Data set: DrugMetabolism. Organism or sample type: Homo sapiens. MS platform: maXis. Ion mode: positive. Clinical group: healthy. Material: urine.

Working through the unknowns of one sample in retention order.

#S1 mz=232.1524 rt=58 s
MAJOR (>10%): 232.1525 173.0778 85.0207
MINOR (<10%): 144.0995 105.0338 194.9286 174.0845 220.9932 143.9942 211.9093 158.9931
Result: The ion is C11H22NO4+.

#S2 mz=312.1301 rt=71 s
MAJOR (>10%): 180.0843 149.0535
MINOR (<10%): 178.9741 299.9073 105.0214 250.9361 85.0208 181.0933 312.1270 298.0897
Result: [M+H]+ of C12H17N5O5; a weak lead is N2,N2-Dimethylguanosine, CN(C)c1nc2c(ncn2C2OC(CO)C(O)C2O)c(=O)[nH]1 or something close to it. (p = 0.55).
Chance of each structure for C12H17N5O5 [M+H]+: N2,N2-Dimethylguanosine, CN(C)c1nc2c(ncn2C2OC(CO)C(O)C2O)c(=O)[nH]1 (48%); none of these (52%)

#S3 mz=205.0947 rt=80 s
MAJOR (>10%): 188.0688 [C11H10NO2+ loss of NH3] 146.0557 189.0708
MINOR (<10%): 205.0971 [C11H13N2O2+ precursor] 118.0619 159.0917 [C10H11N2+ loss of CH2O2] 190.9828 178.0902 119.0653
Result: Ion C11H13N2O2+, likely [M+H]+ of C11H12N2O2; structure open. This scan alone may not settle the call. (p = 0.88).
Chance of each structure for C11H12N2O2 [M+H]+: Tryptophan, NC(Cc1c[nH]c2ccccc12)C(=O)O (33%); 2-(1H-indol-3-ylmethylamino)acetic acid, O=C(O)CNCc1c[nH]c2ccccc12 (16%); none of these (51%)

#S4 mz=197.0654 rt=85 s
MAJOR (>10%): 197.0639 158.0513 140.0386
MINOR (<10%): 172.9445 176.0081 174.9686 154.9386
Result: Tentative composition C7H9N4O3+. This scan alone may not settle the call.

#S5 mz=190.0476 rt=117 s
MAJOR (>10%): 190.0457 [C8H9NNaO3+ precursor] 162.0510 [C7H9NNaO2+ loss of CO] 120.0794
MINOR (<10%): 146.0523 121.9620 167.9692
Result: Tentative composition C8H9NNaO3+. (p = 0.55).
Chance of each structure for C8H9NO3 [M+Na]+: benzyl N-hydroxycarbamate, O=C(NO)OCc1ccccc1 (22%); none of these (78%)

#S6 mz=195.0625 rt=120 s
MAJOR (>10%): 153.0503 [C6H10NaO3+ loss of C2H2O] 195.0638 [C8H12NaO4+ precursor] 125.0530
MINOR (<10%): 154.0539 151.0729 [C7H12NaO2+ loss of CO2] 135.0412 91.0492 93.0285 150.0659
Result: Tentative composition C8H12NaO4+. This scan alone may not settle the call. (p = 0.69).
Chance of each structure for C8H12O4 [M+Na]+: Methacrolein diacetate, C=C(C)C(OC(C)=O)OC(C)=O (27%); none of these (73%)

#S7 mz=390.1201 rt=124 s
MAJOR (>10%): 251.0895 [C13H15O5+] 252.0935 310.1663 [C16H24NO5+ loss of SO3] 390.1231 [C16H24NO8S+ precursor] 311.1624
MINOR (<10%): 177.9577 221.9738 311.0042 175.0305 255.0404 309.1762 149.0291 152.0549 [C4H10NO5+] 268.8980 207.0664 268.9301 274.8734 309.9492 202.0464 302.0926 364.8666
Result: Ion C16H24NO8S+, likely [M]+ of C16H24NO8S; structure open. Likely class: Cinnamic acids and derivatives. (p = 0.78).
Chance of each structure for C16H24NO8S [M]+: COc1cc(C=CC(=O)OCC[N+](C)(C)C)cc(OC)c1OS(=O)(=O)O (in silico) (15%); none of these (85%)

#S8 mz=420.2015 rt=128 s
MAJOR (>10%): 420.2021 [C22H30NO7+ precursor] 244.1679 [C16H22NO+]
MINOR (<10%): 201.1248 [C14H17O+] 199.1082 245.1742 227.1378 202.1293
Result: [M+H]+ of C22H29NO7; a weak lead is O=C(O)C1OC(Oc2ccc3c(c2)C24CCCCC2C(C3)NCC4)C(O)C(O)C1O or something close to it. Likely class: Morphinans. (p = 0.68).
Chance of each structure for C22H29NO7 [M+H]+: O=C(O)C1OC(Oc2ccc3c(c2)C24CCCCC2C(C3)NCC4)C(O)C(O)C1O (68%); O=C(O)C1OC(Oc2ccc3c(c2)C24CCNC(CC2)CC4CC3)C(O)C(O)C1O (4%); none of these (28%)

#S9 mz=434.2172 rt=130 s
MAJOR (>10%): 434.2172 [C23H32NO7+ precursor] 258.1841 [C17H24NO+]
MINOR (<10%): 259.1870 201.1251 [C14H17O+] 199.1090 [C14H15O+]
Result: [M+H]+ of C23H31NO7; a weak lead is dextrorphan O-glucuronide, CN1CCC23CCCCC2C1Cc1ccc(OC2OC(C(=O)O)C(O)C(O)C2O)cc13 or something close to it. (p = 0.68).
Chance of each structure for C23H31NO7 [M+H]+: dextrorphan O-glucuronide, CN1CCC23CCCCC2C1Cc1ccc(OC2OC(C(=O)O)C(O)C(O)C2O)cc13 (68%); C[N+]1(C2OC(C(=O)[O-])C(O)C(O)C2O)CCC23CCCCC2C1Cc1ccc(O)cc13 (in silico) (3%); none of these (29%)

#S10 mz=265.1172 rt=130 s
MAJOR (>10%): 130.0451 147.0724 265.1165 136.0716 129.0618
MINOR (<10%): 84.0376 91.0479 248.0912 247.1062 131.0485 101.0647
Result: [M+H]+ of C13H16N2O4: Phenylacetylglutamine, NC(=O)CCC(NC(=O)Cc1ccccc1)C(=O)O. Much of the strong signal is not assigned to this ion.

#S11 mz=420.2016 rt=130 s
MAJOR (>10%): 420.2027 [C22H30NO7+ precursor] 244.1667 [C16H22NO+]
MINOR (<10%): 245.1724 201.1245 [C14H17O+] 265.1248 [C11H21O7+] 225.1090 [C12H17O4+] 227.1467 259.0758 199.1105 [C14H15O+] 272.0403 159.0886 286.0788 237.0367 [C11H9O6+] 301.1339 165.0645 186.0990 218.0483 228.1418 261.0736 [C14H13O5+] 184.0011 202.1181 249.1204 298.9973 215.1389 204.1341 345.1345
Result: [M+H]+ of C22H29NO7; a weak lead is O=C(O)C1OC(Oc2ccc3c(c2)C24CCCCC2C(C3)NCC4)C(O)C(O)C1O or something close to it. Likely class: Morphinans. (p = 0.61).
Chance of each structure for C22H29NO7 [M+H]+: O=C(O)C1OC(Oc2ccc3c(c2)C24CCCCC2C(C3)NCC4)C(O)C(O)C1O (61%); O=C(O)C1OC(Oc2ccc3c(c2)C24CCNC(CC2)CC4CC3)C(O)C(O)C1O (4%); none of these (35%)

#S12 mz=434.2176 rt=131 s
MAJOR (>10%): 434.2172 [C23H32NO7+ precursor] 258.1844 [C17H24NO+]
MINOR (<10%): 259.1859 201.1281 [C14H17O+] 199.1104 [C14H15O+] 227.1363 200.1120 260.1932 133.0620 303.0645
Result: [M+H]+ of C23H31NO7; a weak lead is dextrorphan O-glucuronide, CN1CCC23CCCCC2C1Cc1ccc(OC2OC(C(=O)O)C(O)C(O)C2O)cc13 or something close to it. Likely class: Morphinans. (p = 0.68).
Chance of each structure for C23H31NO7 [M+H]+: dextrorphan O-glucuronide, CN1CCC23CCCCC2C1Cc1ccc(OC2OC(C(=O)O)C(O)C(O)C2O)cc13 (68%); C[N+]1(C2OC(C(=O)[O-])C(O)C(O)C2O)CCC23CCCCC2C1Cc1ccc(O)cc13 (in silico) (3%); none of these (29%)

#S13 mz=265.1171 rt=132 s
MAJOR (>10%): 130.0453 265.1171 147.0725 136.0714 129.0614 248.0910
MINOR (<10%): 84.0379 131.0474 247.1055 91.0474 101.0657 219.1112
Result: [M+H]+ of C13H16N2O4: Phenylacetylglutamine, NC(=O)CCC(NC(=O)Cc1ccccc1)C(=O)O. Much of the strong signal is not assigned to this ion.

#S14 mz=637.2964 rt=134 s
MAJOR (>10%): 637.2965 [C31H45N2O12+ precursor] 258.1848 [C17H24NO+]
MINOR (<10%): 259.1909 301.9395 201.1360 [C13H17N2+] 434.2234 [C16H36NO12+] 200.1169 578.0500 164.9176 442.7792 499.3564 274.0796 144.0623 254.1049 365.1461 202.1264 381.1167 [C18H21O9+] 395.0938 503.5818 186.0626 348.8506 619.0438 227.1453 471.0269 595.9177 260.1888 384.2521 [C24H34NO3+] 582.9984
Result: Ion C31H45N2O12+, likely [M+H]+ of C31H44N2O12; structure open. Likely class: Morphinans. This scan alone may not settle the call. (p = 0.92)

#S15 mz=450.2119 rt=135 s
MAJOR (>10%): 450.2115 [C23H32NO8+ precursor] 274.1787 [C17H24NO2+]
MINOR (<10%): 360.0091 275.1925 275.1789 [C21H23+] 388.0300 187.0196 350.7906 386.8536 201.1240 235.0975 448.1009 361.0891 113.0302 162.0399 [C5H8NO5+] 330.9352 366.1525 [C18H24NO7+ loss of C5H8O] 147.1162 [C11H15+] 200.8898 324.9146 330.9840 232.9825 318.9053 372.0496 175.0706 217.1189 315.8296 377.9044
Result: Ion C23H32NO8+, likely [M+H]+ of C23H31NO8; structure open. This scan alone may not settle the call. (p = 0.77).
Chance of each structure for C23H31NO8 [M+H]+: C[N+]1([O-])CCC23CCCCC2C1Cc1ccc(OC2OC(C(=O)O)C(O)C(O)C2O)cc13 (in silico) (8%); CN1CCC23CCCCC2C1C(O)c1ccc(OC2OC(C(=O)O)C(O)C(O)C2O)cc13 (8%); none of these (84%)

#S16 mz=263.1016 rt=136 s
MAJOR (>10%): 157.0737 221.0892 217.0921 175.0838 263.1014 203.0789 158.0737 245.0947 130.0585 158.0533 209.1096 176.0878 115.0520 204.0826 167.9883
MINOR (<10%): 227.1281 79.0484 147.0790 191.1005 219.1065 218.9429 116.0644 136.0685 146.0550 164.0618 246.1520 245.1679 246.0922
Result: Tentative composition C13H15N2O4+.

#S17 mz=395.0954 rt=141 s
MAJOR (>10%): 219.0596 [C10H12NaO4+] 395.0938 [C16H20NaO10+ precursor] 199.0193 [C6H8NaO6+] 337.1078 393.0745 217.0386 338.1093 325.0424 319.7746
MINOR (<10%): 393.1604 354.8276 220.0552 120.0768 277.0603 192.0479 309.9801 336.1510 271.0906 [C14H16NaO4+] 173.1001 321.0079 369.1592 260.8239 299.0828 324.9249 377.0766 318.9626 223.0609 [C11H11O5+] 284.0359
Result: Ion C16H20NaO10+, likely [M+Na]+ of C16H20O10; structure open. This scan alone may not settle the call. (p = 0.76)

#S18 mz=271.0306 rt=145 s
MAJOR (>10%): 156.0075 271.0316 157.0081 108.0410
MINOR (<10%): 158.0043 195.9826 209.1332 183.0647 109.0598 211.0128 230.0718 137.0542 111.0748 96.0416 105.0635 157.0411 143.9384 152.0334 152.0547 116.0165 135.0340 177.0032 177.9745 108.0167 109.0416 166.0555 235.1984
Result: Tentative composition C9H11N4O2S2+. This scan alone may not settle the call.

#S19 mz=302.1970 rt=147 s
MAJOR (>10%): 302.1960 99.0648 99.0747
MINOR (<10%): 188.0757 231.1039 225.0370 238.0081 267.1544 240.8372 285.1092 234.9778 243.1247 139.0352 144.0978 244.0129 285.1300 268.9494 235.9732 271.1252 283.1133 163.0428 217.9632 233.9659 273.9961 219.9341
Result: Tentative composition C15H28NO5+. This scan alone may not settle the call.
